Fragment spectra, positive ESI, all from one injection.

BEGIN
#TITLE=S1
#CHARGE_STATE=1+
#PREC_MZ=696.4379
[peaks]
(221.1377 4)
(177.1121 21) [C8H17O4+ from *CCOCCOCCOCCO]
(175.0966 3)
(133.0859 66) [C6H13O3+ from *CCOCCOCCO]
(131.0703 5) [C6H11O3+]
(89.0598 100) [C4H9O2+ from *CCOCCO]
(87.0442 16) [C4H7O2+]
END
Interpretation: [M+NH4]+ of C30H62O16, probably HO-PEG15-OH, OCCOCCOCCOCCOCCOCCOCCOCCOCCOCCOCCOCCOCCOCCOCCO. Class: Organooxygen compounds. Estimated probability 0.89. Retention time: 4.9 min.
Ranked candidates for C30H62O16 [M+NH4]+: HO-PEG15-OH, OCCOCCOCCOCCOCCOCCOCCOCCOCCOCCOCCOCCOCCOCCOCCO, p=0.89; none of these, p=0.11

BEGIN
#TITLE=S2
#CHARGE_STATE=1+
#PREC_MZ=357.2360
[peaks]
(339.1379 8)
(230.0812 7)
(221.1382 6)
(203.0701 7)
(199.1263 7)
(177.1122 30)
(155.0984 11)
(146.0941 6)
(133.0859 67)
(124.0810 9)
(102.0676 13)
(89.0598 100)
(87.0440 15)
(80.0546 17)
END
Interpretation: Small ions: 133.0859 C6H13O3+, 89.0598 C4H9O2+, 87.0440 C4H7O2+. No formula scored well. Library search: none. Retention time: 4.9 min.

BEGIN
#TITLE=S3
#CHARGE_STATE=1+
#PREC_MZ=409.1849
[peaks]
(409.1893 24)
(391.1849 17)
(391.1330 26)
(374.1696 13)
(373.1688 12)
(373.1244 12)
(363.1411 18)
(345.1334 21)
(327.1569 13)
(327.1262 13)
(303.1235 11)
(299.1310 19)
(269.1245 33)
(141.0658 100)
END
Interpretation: Small ions: 141.0658 C6H9N2O2+. No formula scored well. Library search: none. Retention time: 4.9 min.

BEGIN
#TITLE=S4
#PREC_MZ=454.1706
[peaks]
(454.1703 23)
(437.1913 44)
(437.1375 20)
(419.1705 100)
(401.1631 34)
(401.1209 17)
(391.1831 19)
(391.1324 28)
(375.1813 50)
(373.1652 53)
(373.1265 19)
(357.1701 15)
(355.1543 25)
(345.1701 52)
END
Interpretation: Tentative composition C21H28NO10+. Retention time: 4.9 min.

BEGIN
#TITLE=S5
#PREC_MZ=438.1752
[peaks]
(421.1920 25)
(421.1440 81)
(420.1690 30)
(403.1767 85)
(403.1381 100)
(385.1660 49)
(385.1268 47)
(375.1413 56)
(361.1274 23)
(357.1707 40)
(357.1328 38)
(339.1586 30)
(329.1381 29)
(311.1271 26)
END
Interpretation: Losses from the precursor: H2O + NH3 to 403.1381. No formula scored well. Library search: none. Retention time: 5.0 min.

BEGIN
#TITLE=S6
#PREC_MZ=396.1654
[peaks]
(396.1694 31) [C19H26NO8+ (precursor)]
(379.1761 59)
(379.1382 79) [C19H23O8+ (NH3 lost)]
(378.1534 26)
(361.1649 100)
(361.1272 89) [C19H21O7+ (H2O + NH3 lost)]
(343.1542 55)
(343.1170 36) [C19H19O6+ (2 H2O + NH3 lost)]
(333.1698 35)
(333.1328 69) [C18H21O6+ (CH5NO2 lost)]
(315.1590 53)
(315.1222 48) [C18H19O5+ (CH7NO3 lost)]
(297.1483 35)
(287.1277 28) [C17H19O4+]
END
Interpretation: Likely formula C19H22O8 ([M+NH4]+, ion C19H26NO8+). Estimated probability 0.88. Retention time: 5.0 min.

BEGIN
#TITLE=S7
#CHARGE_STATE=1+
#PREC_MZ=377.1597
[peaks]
(377.1612 100) [C20H25O7+ (precursor)]
(359.1515 38)
(359.1136 17)
(341.1393 21) [C20H21O5+ (2 H2O lost)]
(331.1544 23) [C19H23O5+ (CH2O2 lost)]
(317.1404 11)
(313.1437 28) [C19H21O4+ (CH2O2 + H2O lost)]
(299.1287 12) [C18H19O4+ (C2H6O3 lost)]
(295.1328 15) [C19H19O3+ (CH6O4 lost)]
(285.1485 15) [C18H21O3+ (C2H4O4 lost)]
(271.1329 17) [C17H19O3+]
(267.1382 13) [C18H19O2+]
(257.1177 12) [C16H17O3+]
(253.1214 15) [C17H17O2+]
END
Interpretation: Likely formula C20H24O7 ([M+H]+, ion C20H25O7+). Estimated probability 0.75. Retention time: 5.0 min.

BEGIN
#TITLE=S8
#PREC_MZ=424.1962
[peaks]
(407.1786 68)
(407.1321 58)
(406.1475 35)
(389.1606 100) [C21H25O7+ (H2O + NH3 lost)]
(389.1213 69)
(371.1495 56) [C21H23O6+ (2 H2O + NH3 lost)]
(371.1111 25)
(361.1651 50) [C20H25O6+ (CH5NO2 lost)]
(361.1277 37) [C19H21O7+ (C2H9NO lost)]
(343.1543 56) [C20H23O5+ (CH7NO3 lost)]
(343.1176 38) [C19H19O6+ (C2H11NO2 lost)]
(325.1434 39) [C20H21O4+ (CH9NO4 lost)]
(315.1227 28) [C18H19O5+]
(283.1328 29) [C18H19O3+]
END
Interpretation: Likely formula C21H26O8 ([M+NH4]+, ion C21H30NO8+). Estimated probability 0.89. Retention time: 5.0 min.

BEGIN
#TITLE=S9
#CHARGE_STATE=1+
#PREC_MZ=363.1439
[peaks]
(363.1445 100) [C19H23O7+ (precursor)]
(345.1755 22)
(345.1353 51)
(327.1565 21)
(327.1237 22) [C19H19O5+ (2 H2O lost)]
(317.1392 32) [C18H21O5+ (CH2O2 lost)]
(299.1645 21)
(299.1286 28) [C18H19O4+ (CH2O2 + H2O lost)]
(281.1179 18) [C18H17O3+ (CH6O4 lost)]
(271.1333 23) [C17H19O3+ (C2H4O4 lost)]
(257.1159 18)
(211.1122 16) [C15H15O+]
(167.0704 49) [C9H11O3+]
(89.0597 20) [C4H9O2+]
END
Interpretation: Likely formula C19H22O7 ([M+H]+, ion C19H23O7+). Estimated probability 0.92. Retention time: 5.0 min.
Ranked candidates for C19H22O7 [M+H]+: Nagilactone C, CC(C)c1oc(=O)cc2c1C(O)C1OC(=O)C3(C)C(O)C4OC4C2(C)C13, p=0.31; Diosbulbin C, CC12CC(c3ccoc3)OC13CC(OC3=O)C1C(C(=O)O)CC(O)CC12, p=0.07; CC(CO)C1OC(=O)C=C2C3(C)CC4OC4C4(C)C(=O)OC(C34)C3OC213, p=0.05; none of these, p=0.57

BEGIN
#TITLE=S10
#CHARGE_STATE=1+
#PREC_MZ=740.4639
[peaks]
(723.4337 4)
(177.1121 18) [C8H17O4+ from *CCOCCOCCOCCO]
(133.0858 66) [C6H13O3+ from *CCOCCOCCO]
(131.0703 7) [C6H11O3+]
(89.0597 100) [C4H9O2+ from *CCOCCO]
(87.0441 18) [C4H7O2+]
END
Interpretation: [M+NH4]+ of C32H66O17, probably HO-PEG16-OH, OCCOCCOCCOCCOCCOCCOCCOCCOCCOCCOCCOCCOCCOCCOCCOCCO. Class: Organooxygen compounds. Estimated probability 0.84. Retention time: 5.0 min.
Ranked candidates for C32H66O17 [M+NH4]+: HO-PEG16-OH, OCCOCCOCCOCCOCCOCCOCCOCCOCCOCCOCCOCCOCCOCCOCCOCCO, p=0.84; none of these, p=0.16

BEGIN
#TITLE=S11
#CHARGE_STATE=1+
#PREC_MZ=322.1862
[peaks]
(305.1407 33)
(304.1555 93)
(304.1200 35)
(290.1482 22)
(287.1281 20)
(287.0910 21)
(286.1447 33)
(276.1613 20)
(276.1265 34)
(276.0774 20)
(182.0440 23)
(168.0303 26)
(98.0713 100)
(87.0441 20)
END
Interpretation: Small ions: 98.0713 C4H8N3+, 87.0441 C4H7O2+. No formula scored well. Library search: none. Retention time: 5.0 min.

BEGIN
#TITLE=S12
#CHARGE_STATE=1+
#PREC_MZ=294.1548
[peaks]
(277.1279 3)
(259.1172 7) [C12H19O6+ (H2O + NH3 lost)]
(191.0912 33) [C8H15O5+]
(173.0808 43) [C8H13O4+]
(155.0701 39) [C8H11O3+]
(105.0546 44) [C4H9O3+]
(87.0441 100) [C4H7O2+]
END
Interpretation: [M+NH4]+ of C12H20O7; best candidate, uncertain: 3R-[3R-(3R-Hydroxybutyryloxy)-butyryloxy)buteric acid, CC(O)CC(=O)OC(C)CC(=O)OC(C)CC(=O)O. Class: Carboxylic acids and derivatives. Estimated probability 0.70. Retention time: 5.0 min.
Ranked candidates for C12H20O7 [M+NH4]+: 3R-[3R-(3R-Hydroxybutyryloxy)-butyryloxy)buteric acid, CC(O)CC(=O)OC(C)CC(=O)OC(C)CC(=O)O, p=0.70; none of these, p=0.30

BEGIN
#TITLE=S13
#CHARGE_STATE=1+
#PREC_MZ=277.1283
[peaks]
(259.1347 10)
(259.1060 26)
(231.1373 8)
(231.1140 100)
(217.1189 8)
(213.1272 7)
(203.1054 12)
(175.0744 9) [C11H11O2+]
(171.1170 8)
(161.0956 11) [C11H13O+]
(155.0701 14) [C8H11O3+]
(105.0696 7) [C8H9+]
(105.0547 30) [C4H9O3+]
(87.0441 91) [C4H7O2+]
END
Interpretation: The ion is C12H21O7+. Estimated probability 0.94. Retention time: 5.1 min.

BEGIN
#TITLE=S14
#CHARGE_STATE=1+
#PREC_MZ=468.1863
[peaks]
(468.1835 34) [C22H30NO10+ (precursor)]
(451.1583 72) [C22H27O10+ (NH3 lost)]
(433.1927 32)
(433.1425 100)
(415.1769 39)
(415.1297 46)
(405.1543 46) [C21H25O8+ (CH5NO2 lost)]
(387.1891 31)
(387.1413 58)
(373.1273 25) [C20H21O7+ (C2H9NO3 lost)]
(369.1726 29)
(369.1324 35) [C21H21O6+ (CH9NO4 lost)]
(341.1379 27) [C20H21O5+]
(299.1286 24) [C18H19O4+]
END
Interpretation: Likely formula C22H26O10 ([M+NH4]+, ion C22H30NO10+). Estimated probability 0.88. Retention time: 5.1 min.

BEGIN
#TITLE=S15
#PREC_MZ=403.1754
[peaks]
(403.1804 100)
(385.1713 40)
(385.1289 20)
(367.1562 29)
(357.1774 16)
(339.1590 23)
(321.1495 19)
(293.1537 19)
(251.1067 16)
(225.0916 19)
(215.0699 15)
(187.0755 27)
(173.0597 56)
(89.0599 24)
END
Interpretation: Losses from the precursor: CH2O2 + H2O to 339.1590. Small ions: 89.0599 C4H9O2+. No formula scored well. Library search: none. Retention time: 5.1 min.

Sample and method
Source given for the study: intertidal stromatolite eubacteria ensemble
Mass spectrometer: Q Exactive
Sample: site: S4; setting: stromatolite barrage pool; material: pool water (dissolved organic matter); extract: methanol (100%); method: C18 reverse phase, positive ESI, Q Exactive
Title: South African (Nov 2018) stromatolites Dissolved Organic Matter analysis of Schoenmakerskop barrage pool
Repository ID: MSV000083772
